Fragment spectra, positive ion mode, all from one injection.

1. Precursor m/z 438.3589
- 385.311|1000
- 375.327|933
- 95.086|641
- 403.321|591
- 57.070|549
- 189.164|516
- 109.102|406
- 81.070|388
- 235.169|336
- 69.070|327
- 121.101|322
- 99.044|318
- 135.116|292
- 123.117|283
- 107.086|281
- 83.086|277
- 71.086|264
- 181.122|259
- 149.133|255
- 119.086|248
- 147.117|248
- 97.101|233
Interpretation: Likely formula C26H44O4 ([M+NH4]+, ion C26H48NO4+). A better scan would help confirm this. Elutes at 8.1 min.
Annotated peaks: 57.070: C4H9+ | 69.070: C5H9+ | 71.086: C5H11+ | 81.070: C6H9+ | 83.086: C6H11+ | 95.086: C7H11+ | 97.101: C7H13+ | 99.044: C5H7O2+ | 107.086: C8H11+ | 109.102: C8H13+ | 119.086: C9H11+ | 123.117: C9H15+ | 135.116: C10H15+ | 147.117: C11H15+ | 149.133: C11H17+ | 181.122: C11H17O2+ | 189.164: C14H21+ | 235.169: C15H23O2+ | 375.327: C25H43O2+ (loss of CH5NO2) | 385.311: C26H41O2+ (loss of 2 H2O + NH3) | 403.321: C26H43O3+ (loss of H2O + NH3)

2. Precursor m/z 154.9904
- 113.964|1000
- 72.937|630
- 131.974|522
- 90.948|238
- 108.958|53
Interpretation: Likely inorganic or metal-containing ion. Elutes at 8.2 min.

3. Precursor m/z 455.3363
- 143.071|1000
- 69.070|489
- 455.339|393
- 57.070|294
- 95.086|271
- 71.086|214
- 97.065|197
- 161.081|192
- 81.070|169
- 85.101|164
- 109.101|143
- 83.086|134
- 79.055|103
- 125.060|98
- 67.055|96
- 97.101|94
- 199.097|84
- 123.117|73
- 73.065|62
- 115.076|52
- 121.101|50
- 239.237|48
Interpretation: Formula candidates: C26H47O6+ 0.90. Top candidate: [M+H]+ of C26H46O6. Assuming C26H47O6+: peaks explained: 239.237 C16H31O+, 199.097 C10H15O4+, 161.081 C7H13O4+, 143.071 C7H11O3+, 125.060 C7H9O2+, 123.117 C9H15+, 115.076 C6H11O2+, 109.101 C8H13+, 97.101 C7H13+, 97.065 C6H9O+, 95.086 C7H11+, 85.101 C6H13+, 83.086 C6H11+, 81.070 C6H9+, 79.055 C6H7+, 73.065 C4H9O+, 71.086 C5H11+, 69.070 C5H9+, 67.055 C5H7+, 57.070 C4H9+. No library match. Elutes at 8.2 min.

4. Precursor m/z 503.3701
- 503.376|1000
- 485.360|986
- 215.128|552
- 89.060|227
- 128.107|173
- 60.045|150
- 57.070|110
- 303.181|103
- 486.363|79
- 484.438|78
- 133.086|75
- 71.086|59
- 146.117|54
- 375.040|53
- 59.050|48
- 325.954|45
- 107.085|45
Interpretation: Neutral losses: H2O to 485.360. Formula candidates: C26H51N2O7+ 0.54. Top candidate: [M+H]+ of C26H50N2O7. Assuming C26H51N2O7+: assigned ions: 485.360 C26H49N2O6+, 303.181 C15H27O6+, 215.128 C11H19O4+, 146.117 C7H16NO2+, 128.107 C7H14NO+, 107.085 C8H11+, 71.086 C5H11+, 60.045 C2H6NO+, 59.050 C3H7O+, 57.070 C4H9+. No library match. Elutes at 8.2 min.

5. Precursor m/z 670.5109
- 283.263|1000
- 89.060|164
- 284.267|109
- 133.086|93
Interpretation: Likely CCCCCCCCCCCCCCCC(=O)OCCOCCOCCOCCOCCOCCOCCOCCOCCO or a close isomer (C34H68O11, [M+NH4]+). Likely class: Fatty Acyls. Elutes at 8.2 min.
Annotated peaks: 89.060: C4H9O2+ | 133.086: C6H13O3+ | 283.263: C18H35O2+
Candidates for C34H68O11 [M+NH4]+, with the chance of each: CCCCCCCCCCCCCCCC(=O)OCCOCCOCCOCCOCCOCCOCCOCCOCCO: 0.71 | not listed: 0.29

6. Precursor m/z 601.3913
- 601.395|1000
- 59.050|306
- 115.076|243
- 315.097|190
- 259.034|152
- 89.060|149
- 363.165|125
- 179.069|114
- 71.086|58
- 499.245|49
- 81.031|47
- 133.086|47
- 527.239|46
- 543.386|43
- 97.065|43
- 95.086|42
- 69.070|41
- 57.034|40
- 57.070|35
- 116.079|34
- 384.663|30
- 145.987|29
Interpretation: Tentatively CCCCCCCCCCCCCCCC(=O)OCCOCCOCCOCCOCCOCCOCC(=O)O or a related isomer (C30H58O10, [M+Na]+). A better scan would help confirm this. Elutes at 8.2 min.
Annotated peaks: 57.034: C3H5O+ | 57.070: C4H9+ | 59.050: C3H7O+ | 69.070: C5H9+ | 71.086: C5H11+ | 81.031: C3H6NaO+ | 89.060: C4H9O2+ | 95.086: C7H11+ | 97.065: C6H9O+ | 115.076: C6H11O2+ | 133.086: C6H13O3+ | 363.165: C16H27O9+ | 543.386: C28H56NaO8+ (loss of C2H2O2) | 601.395: precursor
Candidates for C30H58O10 [M+Na]+, with the chance of each: CCCCCCCCCCCCCCCC(=O)OCCOCCOCCOCCOCCOCCOCC(=O)O: 0.66 | not listed: 0.34

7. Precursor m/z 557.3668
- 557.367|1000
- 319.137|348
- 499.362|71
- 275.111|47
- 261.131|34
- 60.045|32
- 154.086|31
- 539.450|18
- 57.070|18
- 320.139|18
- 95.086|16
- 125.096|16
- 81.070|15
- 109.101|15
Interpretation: Tentatively CCCCCCCCCCCCCCCC(=O)OCCOCCOCCOCCOCCOCC(=O)O or a related isomer (C28H54O9, [M+Na]+). A better scan would help confirm this. Elutes at 8.2 min.
Annotated peaks: 57.070: C4H9+ | 81.070: C6H9+ | 95.086: C7H11+ | 109.101: C8H13+ | 125.096: C8H13O+ | 261.131: C10H22NaO6+ | 275.111: C10H20NaO7+ | 319.137: C12H24NaO8+ | 557.367: precursor
Candidates for C28H54O9 [M+Na]+, with the chance of each: CCCCCCCCCCCCCCCC(=O)OCCOCCOCCOCCOCCOCC(=O)O: 0.67 | not listed: 0.33

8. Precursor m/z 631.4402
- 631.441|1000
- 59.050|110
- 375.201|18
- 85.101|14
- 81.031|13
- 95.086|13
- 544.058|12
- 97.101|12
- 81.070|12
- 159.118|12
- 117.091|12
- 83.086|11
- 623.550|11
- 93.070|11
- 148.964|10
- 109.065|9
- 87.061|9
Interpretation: Likely CCCCCCCCCCCCCCCC(=O)OCCOCCOCCOCCOCCOCCOCCOCCO or a close isomer (C32H64O10, [M+Na]+). Another ion of the same compound would help confirm this. Elutes at 8.2 min.
Annotated peaks: 59.050: C3H7O+ | 81.031: C3H6NaO+ | 81.070: C6H9+ | 83.086: C6H11+ | 85.101: C6H13+ | 93.070: C7H9+ | 95.086: C7H11+ | 97.101: C7H13+ | 109.065: C7H9O+ | 117.091: C6H13O2+ | 159.118: C12H15+ | 375.201: C16H32NaO8+ | 631.441: precursor

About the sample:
Acquired on: Q Exactive
Run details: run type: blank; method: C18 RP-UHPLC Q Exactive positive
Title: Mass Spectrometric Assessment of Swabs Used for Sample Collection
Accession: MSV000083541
